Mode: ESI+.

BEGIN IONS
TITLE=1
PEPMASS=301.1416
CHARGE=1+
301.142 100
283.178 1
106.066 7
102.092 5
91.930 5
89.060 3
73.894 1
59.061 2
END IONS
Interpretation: Small ions: 106.066 C7H8N+, 89.060 C4H9O2+, 59.061 C2H7N2+. No formula scored well. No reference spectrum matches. RT 9.3 min.

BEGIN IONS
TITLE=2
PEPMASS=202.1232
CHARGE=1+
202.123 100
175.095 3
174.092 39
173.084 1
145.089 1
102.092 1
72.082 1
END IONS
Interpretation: Tentatively 6-ethoxy-2,4-dimethylquinoline, CCOc1ccc2nc(C)cc(C)c2c1 (C13H15NO, [M+H]+). RT 9.3 min.
Assigned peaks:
- 174.092 C11H12NO+ (C2H4 lost)
- 202.123 C13H16NO+ (precursor)
Structure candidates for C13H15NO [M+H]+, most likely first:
- 6-ethoxy-2,4-dimethylquinoline, CCOc1ccc2nc(C)cc(C)c2c1 66%
- none of these 34%

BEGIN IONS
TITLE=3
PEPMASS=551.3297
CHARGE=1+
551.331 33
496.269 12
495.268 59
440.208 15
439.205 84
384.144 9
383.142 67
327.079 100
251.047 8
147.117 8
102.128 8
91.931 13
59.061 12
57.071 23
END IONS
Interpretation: Tentatively bis(2,4-ditert-butylphenyl) phenyl phosphate, CC(C)(C)c1ccc(OP(=O)(Oc2ccccc2)Oc2ccc(C(C)(C)C)cc2C(C)(C)C)c(C(C)(C)C)c1 (C34H47O4P, [M+H]+). RT 9.4 min.
Assigned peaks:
- 57.071 C4H9+
- 147.117 C11H15+
- 251.047 C12H12O4P+
- 327.079 C18H16O4P+
- 383.142 C22H24O4P+
- 439.205 C26H32O4P+
- 495.268 C30H40O4P+ (C4H8 lost)
- 551.331 C34H48O4P+ (precursor)
Structure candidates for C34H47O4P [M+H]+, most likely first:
- bis(2,4-ditert-butylphenyl) phenyl phosphate, CC(C)(C)c1ccc(OP(=O)(Oc2ccccc2)Oc2ccc(C(C)(C)C)cc2C(C)(C)C)c(C(C)(C)C)c1 69%
- none of these 31%

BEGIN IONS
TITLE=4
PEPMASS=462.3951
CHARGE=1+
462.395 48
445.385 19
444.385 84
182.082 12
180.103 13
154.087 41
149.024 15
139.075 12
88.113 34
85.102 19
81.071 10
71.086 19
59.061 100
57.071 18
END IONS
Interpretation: Ion formula C29H52NO3+; adduct and structure open. A better scan would help confirm this. RT 9.4 min.
Assigned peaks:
- 57.071 C4H9+
- 71.086 C5H11+
- 81.071 C6H9+
- 85.102 C6H13+
- 88.113 C5H14N+
- 139.075 C8H11O2+
- 149.024 C8H5O3+
- 154.087 C8H12NO2+
- 180.103 C10H14NO2+
- 182.082 C9H12NO3+
- 444.385 C29H50NO2+ (H2O lost)
- 462.395 C29H52NO3+ (precursor)

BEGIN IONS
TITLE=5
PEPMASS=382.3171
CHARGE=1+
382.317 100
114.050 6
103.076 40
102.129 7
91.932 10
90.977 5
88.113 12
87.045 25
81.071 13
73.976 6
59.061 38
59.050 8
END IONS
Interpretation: Small ions: 102.129 C6H16N+, 88.113 C5H14N+, 87.045 C4H7O2+, 81.071 C6H9+, 59.061 C2H7N2+, 59.050 C3H7O+. Tentative formulas, best first: C20H40N5O2+ (score 0.21, explains 74%). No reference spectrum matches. RT 9.4 min.

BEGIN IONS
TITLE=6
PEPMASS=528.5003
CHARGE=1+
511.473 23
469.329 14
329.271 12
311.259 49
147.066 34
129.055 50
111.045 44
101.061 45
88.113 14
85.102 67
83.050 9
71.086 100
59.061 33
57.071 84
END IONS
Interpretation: Ion C32H66NO4+, likely [M+NH4]+ of C32H62O4; structure open. RT 9.4 min.
Assigned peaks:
- 57.071 C4H9+
- 71.086 C5H11+
- 83.050 C5H7O+
- 85.102 C6H13+
- 101.061 C5H9O2+
- 111.045 C6H7O2+
- 129.055 C6H9O3+
- 147.066 C6H11O4+
- 329.271 C19H37O4+
- 511.473 C32H63O4+ (NH3 lost)
Structure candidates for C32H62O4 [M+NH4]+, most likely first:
- bis(11-methyldodecyl) hexanedioate, CC(C)CCCCCCCCCCOC(=O)CCCCC(=O)OCCCCCCCCCCC(C)C 16%
- ditridecyl hexanedioate, CCCCCCCCCCCCCOC(=O)CCCCC(=O)OCCCCCCCCCCCCC 12%
- none of these 72%

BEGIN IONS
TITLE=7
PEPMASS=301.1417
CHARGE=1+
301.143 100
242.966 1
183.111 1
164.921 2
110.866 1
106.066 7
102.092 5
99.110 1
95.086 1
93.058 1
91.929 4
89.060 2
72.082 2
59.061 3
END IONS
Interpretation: Small ions: 106.066 C7H8N+, 95.086 C7H11+, 89.060 C4H9O2+, 72.082 C4H10N+, 59.061 C2H7N2+. No formula scored well. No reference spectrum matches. RT 9.4 min.

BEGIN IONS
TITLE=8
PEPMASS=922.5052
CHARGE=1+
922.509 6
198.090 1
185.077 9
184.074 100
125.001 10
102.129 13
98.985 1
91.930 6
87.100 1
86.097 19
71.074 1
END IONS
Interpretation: Small ions: 102.129 C6H16N+, 86.097 C5H12N+. No formula scored well. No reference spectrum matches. RT 9.5 min.

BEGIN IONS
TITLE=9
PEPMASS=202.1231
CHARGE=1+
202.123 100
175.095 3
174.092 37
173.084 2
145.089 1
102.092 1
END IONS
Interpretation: Tentatively 6-ethoxy-2,4-dimethylquinoline, CCOc1ccc2nc(C)cc(C)c2c1 (C13H15NO, [M+H]+). Likely class: Quinolines and derivatives. RT 9.5 min.
Assigned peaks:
- 174.092 C11H12NO+ (C2H4 lost)
- 202.123 C13H16NO+ (precursor)
Structure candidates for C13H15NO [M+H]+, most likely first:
- 6-ethoxy-2,4-dimethylquinoline, CCOc1ccc2nc(C)cc(C)c2c1 67%
- none of these 33%

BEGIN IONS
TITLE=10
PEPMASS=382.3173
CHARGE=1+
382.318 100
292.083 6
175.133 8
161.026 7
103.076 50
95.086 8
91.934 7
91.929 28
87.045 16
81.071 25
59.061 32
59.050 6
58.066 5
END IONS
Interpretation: Small ions: 95.086 C7H11+, 87.045 C4H7O2+, 81.071 C6H9+, 59.061 C2H7N2+, 59.050 C3H7O+, 58.066 C3H8N+. No formula scored well. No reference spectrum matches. RT 9.6 min.

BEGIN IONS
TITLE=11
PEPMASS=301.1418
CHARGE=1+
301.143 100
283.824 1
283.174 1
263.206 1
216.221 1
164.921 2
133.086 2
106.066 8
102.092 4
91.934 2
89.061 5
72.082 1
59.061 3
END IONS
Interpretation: Small ions: 106.066 C7H8N+, 89.061 C4H9O2+, 72.082 C4H10N+, 59.061 C2H7N2+. No formula scored well. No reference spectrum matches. RT 9.6 min.

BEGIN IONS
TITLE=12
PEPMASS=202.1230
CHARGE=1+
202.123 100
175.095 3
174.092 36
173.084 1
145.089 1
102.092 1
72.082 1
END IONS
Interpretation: Tentatively 6-ethoxy-2,4-dimethylquinoline, CCOc1ccc2nc(C)cc(C)c2c1 (C13H15NO, [M+H]+). RT 9.6 min.
Assigned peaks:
- 174.092 C11H12NO+ (C2H4 lost)
- 202.123 C13H16NO+ (precursor)
Structure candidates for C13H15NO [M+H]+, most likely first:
- 6-ethoxy-2,4-dimethylquinoline, CCOc1ccc2nc(C)cc(C)c2c1 66%
- none of these 34%

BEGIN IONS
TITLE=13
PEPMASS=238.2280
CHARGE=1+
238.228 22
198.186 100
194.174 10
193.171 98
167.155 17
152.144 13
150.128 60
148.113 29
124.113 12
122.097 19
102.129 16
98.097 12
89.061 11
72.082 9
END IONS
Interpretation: Best ion formula, uncertain: C14H28N3+. The call may need more than this one scan. RT 9.6 min.
Assigned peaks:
- 72.082 C4H10N+
- 98.097 C6H12N+
- 102.129 C6H16N+
- 122.097 C8H12N+
- 124.113 C8H14N+
- 150.128 C10H16N+ (C4H12N2 lost)
- 152.144 C10H18N+ (C4H10N2 lost)
- 167.155 C10H19N2+ (C4H9N lost)
- 193.171 C12H21N2+ (C2H7N lost)
- 238.228 C14H28N3+ (precursor)

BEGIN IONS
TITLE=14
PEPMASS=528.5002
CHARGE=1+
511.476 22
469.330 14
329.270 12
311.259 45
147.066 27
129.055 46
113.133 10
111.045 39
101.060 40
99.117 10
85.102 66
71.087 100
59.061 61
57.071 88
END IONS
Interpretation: Ion C32H66NO4+, likely [M+NH4]+ of C32H62O4; structure open. Likely class: Fatty Acyls. RT 9.7 min.
Assigned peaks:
- 57.071 C4H9+
- 71.087 C5H11+
- 85.102 C6H13+
- 99.117 C7H15+
- 101.060 C5H9O2+
- 111.045 C6H7O2+
- 113.133 C8H17+
- 129.055 C6H9O3+
- 147.066 C6H11O4+
- 329.270 C19H37O4+
- 511.476 C32H63O4+ (NH3 lost)
Structure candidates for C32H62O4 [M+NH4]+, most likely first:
- bis(11-methyldodecyl) hexanedioate, CC(C)CCCCCCCCCCOC(=O)CCCCC(=O)OCCCCCCCCCCC(C)C 16%
- ditridecyl hexanedioate, CCCCCCCCCCCCCOC(=O)CCCCC(=O)OCCCCCCCCCCCCC 12%
- none of these 72%

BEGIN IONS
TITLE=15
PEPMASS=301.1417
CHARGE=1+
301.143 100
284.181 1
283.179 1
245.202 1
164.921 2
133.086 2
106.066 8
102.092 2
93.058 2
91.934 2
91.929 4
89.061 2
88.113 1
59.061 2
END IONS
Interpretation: Small ions: 106.066 C7H8N+, 89.061 C4H9O2+, 88.113 C5H14N+, 59.061 C2H7N2+. No formula scored well. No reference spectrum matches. RT 9.7 min.

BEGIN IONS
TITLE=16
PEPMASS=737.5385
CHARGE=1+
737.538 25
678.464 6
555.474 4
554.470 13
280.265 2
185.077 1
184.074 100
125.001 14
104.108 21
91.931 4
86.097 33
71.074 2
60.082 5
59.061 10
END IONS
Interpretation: Small ions: 104.108 C5H14NO+, 86.097 C5H12N+, 60.082 C3H10N+, 59.061 C2H7N2+. No formula scored well. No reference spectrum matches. RT 9.8 min.

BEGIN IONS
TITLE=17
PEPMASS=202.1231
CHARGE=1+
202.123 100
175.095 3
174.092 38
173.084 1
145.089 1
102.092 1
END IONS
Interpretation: Tentatively 6-ethoxy-2,4-dimethylquinoline, CCOc1ccc2nc(C)cc(C)c2c1 (C13H15NO, [M+H]+). Likely class: Quinolines and derivatives. RT 9.8 min.
Assigned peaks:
- 174.092 C11H12NO+ (C2H4 lost)
- 202.123 C13H16NO+ (precursor)
Structure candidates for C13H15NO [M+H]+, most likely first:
- 6-ethoxy-2,4-dimethylquinoline, CCOc1ccc2nc(C)cc(C)c2c1 67%
- none of these 33%

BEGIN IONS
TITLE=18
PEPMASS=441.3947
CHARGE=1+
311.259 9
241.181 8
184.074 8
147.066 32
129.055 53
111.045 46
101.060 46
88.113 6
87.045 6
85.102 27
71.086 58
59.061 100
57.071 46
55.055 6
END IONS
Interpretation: Ion C27H53O4+, likely [M+H]+ of C27H52O4; structure open. Likely class: Fatty Acyls. RT 9.8 min.
Assigned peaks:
- 55.055 C4H7+
- 57.071 C4H9+
- 71.086 C5H11+
- 85.102 C6H13+
- 87.045 C4H7O2+
- 101.060 C5H9O2+
- 111.045 C6H7O2+
- 129.055 C6H9O3+
- 147.066 C6H11O4+
- 241.181 C14H25O3+
- 311.259 C19H35O3+
Structure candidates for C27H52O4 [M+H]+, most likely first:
- CCCCCCCCCCCCCOC(=O)CCCCC(=O)OCCCCCCCC (in silico) 14%
- none of these 86%

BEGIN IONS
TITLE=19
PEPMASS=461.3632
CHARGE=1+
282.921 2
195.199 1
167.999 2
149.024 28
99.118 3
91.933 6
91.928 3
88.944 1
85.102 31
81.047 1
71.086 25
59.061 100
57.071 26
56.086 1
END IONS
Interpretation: Ion formula C29H49O4+; adduct and structure open. A better scan would help confirm this. RT 9.8 min.
Assigned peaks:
- 57.071 C4H9+
- 71.086 C5H11+
- 85.102 C6H13+
- 149.024 C8H5O3+

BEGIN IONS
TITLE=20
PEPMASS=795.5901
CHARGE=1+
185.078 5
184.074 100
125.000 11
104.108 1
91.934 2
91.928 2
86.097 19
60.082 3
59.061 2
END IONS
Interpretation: Probably PC 33:1;O2, C41H80NO10P, as [M+NH4]+. RT 9.8 min.
Assigned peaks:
- 86.097 C5H12N+
- 125.000 C2H6O4P+

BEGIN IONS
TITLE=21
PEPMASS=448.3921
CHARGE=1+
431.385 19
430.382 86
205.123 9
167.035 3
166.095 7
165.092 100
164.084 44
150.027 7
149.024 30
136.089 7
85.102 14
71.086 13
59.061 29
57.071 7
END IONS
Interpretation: Losses from the precursor: H2O to 430.382. Tentative formulas, best first: C27H50N3O2+ (score 0.79, explains 80%). Top candidate: [M+H]+ of C27H49N3O2. Assuming C27H50N3O2+: fragments: 430.382 C27H48N3O+, 205.123 C13H17O2+, 165.092 C10H13O2+, 164.084 C8H10N3O+, 136.089 C7H10N3+, 85.102 C6H13+, 71.086 C5H11+, 59.061 C2H7N2+, 57.071 C4H9+. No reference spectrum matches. RT 9.9 min.

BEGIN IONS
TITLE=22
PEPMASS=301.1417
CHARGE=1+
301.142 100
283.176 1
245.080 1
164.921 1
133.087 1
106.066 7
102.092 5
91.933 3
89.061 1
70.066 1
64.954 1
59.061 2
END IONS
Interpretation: Losses from the precursor: C4H8 to 245.080. Small ions: 106.066 C7H8N+, 89.061 C4H9O2+, 70.066 C4H8N+, 59.061 C2H7N2+. No formula scored well. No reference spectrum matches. RT 9.9 min.

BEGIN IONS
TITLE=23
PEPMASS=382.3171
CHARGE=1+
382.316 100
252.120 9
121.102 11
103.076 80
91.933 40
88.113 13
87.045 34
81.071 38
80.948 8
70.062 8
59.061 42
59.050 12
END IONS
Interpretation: Small ions: 121.102 C9H13+, 88.113 C5H14N+, 87.045 C4H7O2+, 81.071 C6H9+, 59.061 C2H7N2+, 59.050 C3H7O+. No formula scored well. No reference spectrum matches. RT 9.9 min.

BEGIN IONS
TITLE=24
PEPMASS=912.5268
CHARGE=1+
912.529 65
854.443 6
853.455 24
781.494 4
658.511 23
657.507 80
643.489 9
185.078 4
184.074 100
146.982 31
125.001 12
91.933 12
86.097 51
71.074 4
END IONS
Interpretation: Losses from the precursor: C3H9N to 853.455. Small ions: 86.097 C5H12N+. No formula scored well. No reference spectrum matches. RT 10.0 min.

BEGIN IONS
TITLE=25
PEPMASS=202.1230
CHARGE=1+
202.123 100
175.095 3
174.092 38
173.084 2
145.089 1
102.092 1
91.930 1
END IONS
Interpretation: Tentatively 6-ethoxy-2,4-dimethylquinoline, CCOc1ccc2nc(C)cc(C)c2c1 (C13H15NO, [M+H]+). RT 10.1 min.
Assigned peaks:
- 174.092 C11H12NO+ (C2H4 lost)
- 202.123 C13H16NO+ (precursor)
Structure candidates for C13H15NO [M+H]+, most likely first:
- 6-ethoxy-2,4-dimethylquinoline, CCOc1ccc2nc(C)cc(C)c2c1 66%
- none of these 34%

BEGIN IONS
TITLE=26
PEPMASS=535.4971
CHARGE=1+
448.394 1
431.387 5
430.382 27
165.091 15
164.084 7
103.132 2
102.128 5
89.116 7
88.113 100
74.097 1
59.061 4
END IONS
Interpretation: Small ions: 102.128 C6H16N+, 88.113 C5H14N+. No formula scored well. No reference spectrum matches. RT 10.1 min.

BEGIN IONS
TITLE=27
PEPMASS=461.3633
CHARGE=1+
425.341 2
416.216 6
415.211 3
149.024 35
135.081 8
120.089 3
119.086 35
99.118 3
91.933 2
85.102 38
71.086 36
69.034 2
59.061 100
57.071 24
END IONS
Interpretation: Ion formula C29H49O4+; adduct and structure open. A better scan would help confirm this. RT 10.1 min.
Assigned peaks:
- 57.071 C4H9+
- 71.086 C5H11+
- 85.102 C6H13+
- 119.086 C9H11+
- 135.081 C9H11O+
- 149.024 C8H5O3+

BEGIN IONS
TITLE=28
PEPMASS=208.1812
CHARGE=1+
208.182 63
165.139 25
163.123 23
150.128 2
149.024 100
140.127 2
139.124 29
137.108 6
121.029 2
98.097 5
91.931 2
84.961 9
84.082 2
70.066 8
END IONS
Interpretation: Losses from the precursor: C2H7N to 163.123. Small ions: 139.124 C8H15N2+, 137.108 C8H13N2+, 70.066 C4H8N+. No formula scored well. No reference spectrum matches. RT 10.2 min.

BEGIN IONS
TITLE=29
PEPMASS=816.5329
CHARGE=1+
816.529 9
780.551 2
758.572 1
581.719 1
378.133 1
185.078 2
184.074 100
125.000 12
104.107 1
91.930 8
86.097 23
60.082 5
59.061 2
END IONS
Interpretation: Best ion formula, uncertain: C41H80NNaO11P+. Another ion of the same compound would help confirm this. RT 10.2 min.
Assigned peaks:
- 60.082 C3H10N+
- 86.097 C5H12N+

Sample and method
Organism: Homo sapiens
MS platform: Q-Exactive
Preparation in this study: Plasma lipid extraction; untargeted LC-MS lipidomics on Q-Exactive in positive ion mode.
Sample: method: positive mode LC-MS, Q-Exactive; material: plasma; clinical group: normal control
Study: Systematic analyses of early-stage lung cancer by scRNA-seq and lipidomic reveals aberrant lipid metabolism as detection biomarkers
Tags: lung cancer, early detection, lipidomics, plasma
